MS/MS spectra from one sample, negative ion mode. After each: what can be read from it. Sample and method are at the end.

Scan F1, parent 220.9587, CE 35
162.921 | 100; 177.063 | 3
Best ion formula, uncertain: C8H5Cl2O3-. The selected precursor is its M+2 isotope peak. Eluted at 2956 s.

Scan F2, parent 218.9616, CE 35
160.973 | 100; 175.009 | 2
Best ion formula, uncertain: C8H5Cl2O3-. Some main peaks are unassigned, so the spectrum may be mixed. Eluted at 2957 s.

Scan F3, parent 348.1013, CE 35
207.086 | 100 (C12H15OS- loss of C4H3N3O3); 270.185 | 1;
304.030 | 83
[M-H]- of C16H19N3O4S; a weak lead is Ampicillin, CC1(C)SC2C(NC(=O)C(N)c3ccccc3)C(=O)N2C1C(=O)O or something close to it. A better scan would help confirm this. Estimated probability 0.68. Eluted at 2958 s.
Candidates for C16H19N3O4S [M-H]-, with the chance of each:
- Ampicillin, CC1(C)SC2C(NC(=O)C(N)c3ccccc3)C(=O)N2C1C(=O)O 0.68
- Penicillin T, CC1(C)SC2C(NC(=O)Cc3ccc(N)cc3)C(=O)N2C1C(=O)O 0.03
- something else 0.29

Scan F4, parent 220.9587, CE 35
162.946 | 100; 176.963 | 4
The ion is C8H5Cl2O3-. The selected precursor is its M+2 isotope peak. Eluted at 2958 s.

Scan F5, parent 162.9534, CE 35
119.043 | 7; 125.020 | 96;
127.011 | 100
Likely inorganic or metal-containing ion. A better scan would help confirm this. Estimated probability 0.78. Eluted at 2958 s.

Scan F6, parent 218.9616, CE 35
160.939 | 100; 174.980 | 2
The ion is C8H5Cl2O3-. A better scan would help confirm this. Some main peaks are unassigned, so the spectrum may be mixed. Eluted at 2959 s.

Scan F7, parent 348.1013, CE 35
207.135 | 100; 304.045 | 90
Best ion formula, uncertain: C16H18N3O4S-. A better scan would help confirm this. Some main peaks are unassigned, so the spectrum may be mixed. Eluted at 2960 s.

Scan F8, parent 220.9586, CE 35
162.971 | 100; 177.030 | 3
[M-H]- of C8H6Cl2O3; a weak lead is 2,4-Dichlorophenoxyacetic acid, O=C(O)COc1ccc(Cl)cc1Cl or something close to it. The selected precursor is its M+2 isotope peak. Estimated probability 0.60. Eluted at 2960 s.

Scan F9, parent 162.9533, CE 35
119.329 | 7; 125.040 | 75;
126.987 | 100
Likely inorganic or metal-containing ion. A better scan would help confirm this. Estimated probability 0.78. Eluted at 2960 s.

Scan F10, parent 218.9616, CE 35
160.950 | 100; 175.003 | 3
[M-H]- of C8H6Cl2O3; best candidate, uncertain: 2,4-Dichlorophenoxyacetic acid, O=C(O)COc1ccc(Cl)cc1Cl. Some main peaks are unassigned, so the spectrum may be mixed. Eluted at 2961 s.

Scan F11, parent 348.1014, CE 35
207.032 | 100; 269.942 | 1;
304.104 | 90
[M-H]- of C16H19N3O4S; a weak lead is Ampicillin, CC1(C)SC2C(NC(=O)C(N)c3ccccc3)C(=O)N2C1C(=O)O or something close to it. A better scan would help confirm this. Estimated probability 0.56. Eluted at 2961 s.
Candidates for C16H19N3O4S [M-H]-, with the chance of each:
- Ampicillin, CC1(C)SC2C(NC(=O)C(N)c3ccccc3)C(=O)N2C1C(=O)O 0.56
- CC1(C)SC2CN(NC(=O)Cc3ccccc3)C(=O)N2C1C(=O)O 0.06
- Penicillin T, CC1(C)SC2C(NC(=O)Cc3ccc(N)cc3)C(=O)N2C1C(=O)O 0.06
- cephradine, CC1=C(C(=O)O)N2C(=O)C(NC(=O)C(N)C3=CCC=CC3)C2SC1 0.04
- something else 0.28

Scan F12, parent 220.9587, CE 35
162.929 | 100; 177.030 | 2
The ion is C8H5Cl2O3-. The selected precursor is its M+2 isotope peak. Eluted at 2962 s.

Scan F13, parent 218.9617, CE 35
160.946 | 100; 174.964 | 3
Best ion formula, uncertain: C8H5Cl2O3-. A better scan would help confirm this. Some main peaks are unassigned, so the spectrum may be mixed. Eluted at 2963 s.

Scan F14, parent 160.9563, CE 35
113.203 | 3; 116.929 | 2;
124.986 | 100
The ion is C6H3Cl2O-. May be an in-source fragment. Some main peaks are unassigned, so the spectrum may be mixed. Eluted at 2963 s.

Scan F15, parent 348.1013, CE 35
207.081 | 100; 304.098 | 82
Best ion formula, uncertain: C16H18N3O4S-. A better scan would help confirm this. Eluted at 2963 s.

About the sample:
Listed for the study as a whole: Jatropha curcas, blank sample
Acquired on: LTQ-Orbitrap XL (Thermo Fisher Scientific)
Sample metadata: tissue: fruit; organism: Jatropha curcas; isolate: KDRI2022_SE15_JC0002
Dataset: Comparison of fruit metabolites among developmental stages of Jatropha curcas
